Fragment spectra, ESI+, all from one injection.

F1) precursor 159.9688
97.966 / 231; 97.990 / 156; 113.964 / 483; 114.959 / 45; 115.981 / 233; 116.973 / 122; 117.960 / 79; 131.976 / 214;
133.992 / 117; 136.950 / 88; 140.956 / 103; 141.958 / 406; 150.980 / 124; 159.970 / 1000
Reads as inorganic or metal-containing ion. Estimated probability 0.80. RT = 600 s

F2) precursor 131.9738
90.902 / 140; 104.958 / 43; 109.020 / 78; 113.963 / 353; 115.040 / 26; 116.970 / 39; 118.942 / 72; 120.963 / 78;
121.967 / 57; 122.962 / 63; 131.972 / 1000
Probably not a sample metabolite as such: iron adduct ion, FeC2H6NO2+. This scan alone may not settle the call. Estimated probability 0.94. RT = 600 s

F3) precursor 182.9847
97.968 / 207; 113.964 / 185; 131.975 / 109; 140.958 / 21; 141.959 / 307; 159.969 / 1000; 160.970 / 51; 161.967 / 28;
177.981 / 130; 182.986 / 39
Reads as inorganic or metal-containing ion. Estimated probability 0.80. RT = 600 s

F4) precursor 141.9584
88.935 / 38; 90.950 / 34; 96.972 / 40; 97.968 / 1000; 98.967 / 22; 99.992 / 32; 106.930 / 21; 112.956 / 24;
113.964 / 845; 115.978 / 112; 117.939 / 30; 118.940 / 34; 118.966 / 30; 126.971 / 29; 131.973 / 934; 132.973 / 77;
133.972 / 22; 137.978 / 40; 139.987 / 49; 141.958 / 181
Reads as inorganic or metal-containing ion. Estimated probability 0.80. RT = 600 s

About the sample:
Mass spectrometer: maXis
Run type: blank
Dataset: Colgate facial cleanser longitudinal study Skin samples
Tags: Facial cleanser, skin, temporal
Accession: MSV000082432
